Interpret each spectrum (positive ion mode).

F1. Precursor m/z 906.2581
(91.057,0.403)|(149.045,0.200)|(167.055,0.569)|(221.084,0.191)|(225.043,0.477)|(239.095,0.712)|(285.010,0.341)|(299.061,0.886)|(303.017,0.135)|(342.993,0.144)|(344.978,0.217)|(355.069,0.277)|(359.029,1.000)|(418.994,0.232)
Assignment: Likely siloxane background ion. RT = 23.1 min

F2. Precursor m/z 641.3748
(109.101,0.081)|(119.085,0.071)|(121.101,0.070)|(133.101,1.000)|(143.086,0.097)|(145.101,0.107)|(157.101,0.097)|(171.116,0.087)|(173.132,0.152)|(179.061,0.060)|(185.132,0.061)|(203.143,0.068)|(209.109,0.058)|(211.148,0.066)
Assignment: Small ions: 173.132 C13H17+, 171.116 C13H15+, 157.101 C12H13+, 145.101 C11H13+, 143.086 C11H11+, 133.101 C10H13+, 121.101 C9H13+, 119.085 C9H11+, 109.101 C8H13+. Formula candidates: C41H54O4P+ (score 0.12, explains 96%). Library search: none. RT = 22.8 min

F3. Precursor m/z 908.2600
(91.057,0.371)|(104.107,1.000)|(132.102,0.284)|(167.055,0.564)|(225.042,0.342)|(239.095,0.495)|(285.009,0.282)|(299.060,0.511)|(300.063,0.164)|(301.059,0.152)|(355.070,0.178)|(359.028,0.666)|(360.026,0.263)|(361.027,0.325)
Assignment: Likely siloxane background ion. RT = 23.1 min

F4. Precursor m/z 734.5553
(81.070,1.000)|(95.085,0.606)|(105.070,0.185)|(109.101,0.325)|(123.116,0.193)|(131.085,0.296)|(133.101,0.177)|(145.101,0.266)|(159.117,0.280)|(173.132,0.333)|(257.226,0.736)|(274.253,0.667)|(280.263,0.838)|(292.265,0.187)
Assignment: Likely the lipid HexCer 37:4;O3 (C43H77NO9, [M+H-H2O]+). RT = 22.6 min.
Peak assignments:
  280.263: C18H34NO+
  274.253: C19H32N+
  257.226: C19H29+
  173.132: C13H17+
  159.117: C12H15+
  145.101: C11H13+
  133.101: C10H13+
  131.085: C10H11+
  123.116: C9H15+
  109.101: C8H13+
  105.070: C8H9+
  95.085: C7H11+
  81.070: C6H9+

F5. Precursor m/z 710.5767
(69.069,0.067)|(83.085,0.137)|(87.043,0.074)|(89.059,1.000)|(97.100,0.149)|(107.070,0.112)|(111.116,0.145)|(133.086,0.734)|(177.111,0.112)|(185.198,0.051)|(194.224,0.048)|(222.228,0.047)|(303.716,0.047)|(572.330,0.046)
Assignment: Ion formula probably C38H80NO10+. RT = 22.2 min.
Peak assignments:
  111.116: C8H15+
  107.070: C4H11O3+
  97.100: C7H13+
  87.043: C4H7O2+
  83.085: C6H11+
  69.069: C5H9+

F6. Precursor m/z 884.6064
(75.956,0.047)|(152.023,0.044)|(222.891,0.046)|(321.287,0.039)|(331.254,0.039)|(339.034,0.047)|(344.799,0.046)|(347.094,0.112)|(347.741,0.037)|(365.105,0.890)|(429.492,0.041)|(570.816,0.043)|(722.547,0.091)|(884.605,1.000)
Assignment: Likely the lipid Hex2Cer 34:1;O2 (C46H87NO13, [M+Na]+). This scan alone may not settle the call. RT = 22.4 min.
Peak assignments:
  884.605: precursor
  365.105: C12H22NaO11+
  347.094: C12H20NaO10+

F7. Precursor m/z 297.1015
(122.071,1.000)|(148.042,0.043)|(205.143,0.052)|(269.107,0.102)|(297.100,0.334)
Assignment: Ion formula probably C12H17N4O3S+. RT = 23.3 min.
Peak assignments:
  297.100: precursor
  269.107: C11H17N4O2S+ (loss of CO)
  148.042: C5H10NO2S+
  122.071: C6H8N3+

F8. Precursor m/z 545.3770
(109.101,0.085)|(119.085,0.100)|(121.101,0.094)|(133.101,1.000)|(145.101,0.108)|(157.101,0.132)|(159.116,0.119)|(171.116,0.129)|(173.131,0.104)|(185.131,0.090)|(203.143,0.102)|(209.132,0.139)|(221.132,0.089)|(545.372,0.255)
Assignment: Likely formula C40H48O ([M+H]+, ion C40H49O+). RT = 22.5 min.
Peak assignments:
  545.372: precursor
  221.132: C17H17+
  209.132: C16H17+
  203.143: C14H19O+
  185.131: C14H17+
  173.131: C13H17+
  171.116: C13H15+
  159.116: C12H15+
  157.101: C12H13+
  145.101: C11H13+
  133.101: C10H13+
  121.101: C9H13+
  119.085: C9H11+
  109.101: C8H13+

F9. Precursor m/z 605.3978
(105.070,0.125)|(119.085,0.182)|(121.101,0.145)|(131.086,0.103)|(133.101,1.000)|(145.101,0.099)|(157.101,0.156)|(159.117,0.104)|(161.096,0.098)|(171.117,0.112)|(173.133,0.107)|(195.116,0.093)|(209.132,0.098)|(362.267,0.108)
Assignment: Ion formula probably C42H53O3+. RT = 22.5 min.
Peak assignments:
  209.132: C16H17+
  195.116: C15H15+
  173.133: C13H17+
  171.117: C13H15+
  161.096: C11H13O+
  159.117: C12H15+
  157.101: C12H13+
  145.101: C11H13+
  133.101: C10H13+
  131.086: C10H11+
  121.101: C9H13+
  119.085: C9H11+
  105.070: C8H9+

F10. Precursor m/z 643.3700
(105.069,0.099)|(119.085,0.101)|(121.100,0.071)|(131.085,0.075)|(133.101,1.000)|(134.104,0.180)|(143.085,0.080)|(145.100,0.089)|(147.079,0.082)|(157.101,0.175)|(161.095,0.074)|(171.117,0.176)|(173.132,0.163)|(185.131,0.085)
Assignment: Small ions: 173.132 C13H17+, 171.117 C13H15+, 157.101 C12H13+, 145.100 C11H13+, 143.085 C11H11+, 133.101 C10H13+, 131.085 C10H11+, 121.100 C9H13+, 105.069 C8H9+. No confident formula. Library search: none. RT = 22.8 min

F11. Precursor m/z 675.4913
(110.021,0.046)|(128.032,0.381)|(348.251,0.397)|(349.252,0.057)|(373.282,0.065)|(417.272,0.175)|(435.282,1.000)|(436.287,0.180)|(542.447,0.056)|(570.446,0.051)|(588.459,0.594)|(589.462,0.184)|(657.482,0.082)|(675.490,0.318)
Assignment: Tentatively CC(C)CCCCCCCC=CCCC(=O)OC(CCCCCCCCCCCC(C)C)CC(=O)NCC(=O)NC(CO)C(=O)O or a related isomer (C37H68N2O7, [M+Na]+). RT = 23.0 min.
Peak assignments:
  675.490: precursor
  657.482: C37H66N2NaO6+ (loss of H2O)
  435.282: C22H40N2NaO5+
  417.272: C22H38N2NaO4+
  373.282: C21H38N2NaO2+
  348.251: C19H35NNaO3+
  128.032: C3H7NNaO3+
  110.021: C3H5NNaO2+
Structure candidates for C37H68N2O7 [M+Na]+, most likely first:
  CC(C)CCCCCCCC=CCCC(=O)OC(CCCCCCCCCCCC(C)C)CC(=O)NCC(=O)NC(CO)C(=O)O (0.41)
  CCCCCC=CCCCCCCCC(=O)OC(CCCCCCCC)CCCCCCCC(=O)NCC(=O)NC(CO)C(=O)O (0.10)
  CCCCCC=CCCCCCCCC(=O)OC(CCCCCCC)CCCCCCCCC(=O)NCC(=O)NC(CO)C(=O)O (in silico) (0.04)
  other (0.45)

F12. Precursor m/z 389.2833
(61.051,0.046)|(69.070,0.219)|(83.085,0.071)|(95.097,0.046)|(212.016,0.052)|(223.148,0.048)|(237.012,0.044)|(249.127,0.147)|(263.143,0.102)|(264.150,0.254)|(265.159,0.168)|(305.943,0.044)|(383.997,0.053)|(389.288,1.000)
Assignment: Formula candidates: C28H37O+ (score 0.87, explains 57%). Assuming C28H37O+: main product ions: 265.159 C19H21O+, 263.143 C19H19O+, 249.127 C18H17O+, 223.148 C17H19+, 83.085 C6H11+, 69.070 C5H9+. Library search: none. RT = 22.7 min

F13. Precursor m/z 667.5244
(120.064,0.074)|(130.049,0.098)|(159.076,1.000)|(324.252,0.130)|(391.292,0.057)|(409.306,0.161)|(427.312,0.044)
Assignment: Likely formula C38H70N2O7 ([M+H]+, ion C38H71N2O7+). This ion alone may not settle the call. RT = 23.4 min.
Peak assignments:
  409.306: C23H41N2O4+
  324.252: C19H34NO3+
  159.076: C6H11N2O3+

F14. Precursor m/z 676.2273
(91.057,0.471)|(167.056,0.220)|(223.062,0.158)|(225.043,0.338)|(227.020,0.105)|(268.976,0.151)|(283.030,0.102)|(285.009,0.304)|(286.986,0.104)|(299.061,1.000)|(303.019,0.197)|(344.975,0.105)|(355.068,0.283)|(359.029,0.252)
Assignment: Likely siloxane background ion. RT = 22.7 min

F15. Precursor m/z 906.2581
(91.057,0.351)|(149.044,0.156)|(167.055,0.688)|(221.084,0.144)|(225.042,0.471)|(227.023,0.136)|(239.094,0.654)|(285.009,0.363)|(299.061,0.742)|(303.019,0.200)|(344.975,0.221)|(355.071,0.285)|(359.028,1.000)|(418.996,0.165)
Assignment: Likely siloxane background ion. RT = 22.5 min

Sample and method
Source given for the study: environmental samples
MS platform: Q Exactive
Preparation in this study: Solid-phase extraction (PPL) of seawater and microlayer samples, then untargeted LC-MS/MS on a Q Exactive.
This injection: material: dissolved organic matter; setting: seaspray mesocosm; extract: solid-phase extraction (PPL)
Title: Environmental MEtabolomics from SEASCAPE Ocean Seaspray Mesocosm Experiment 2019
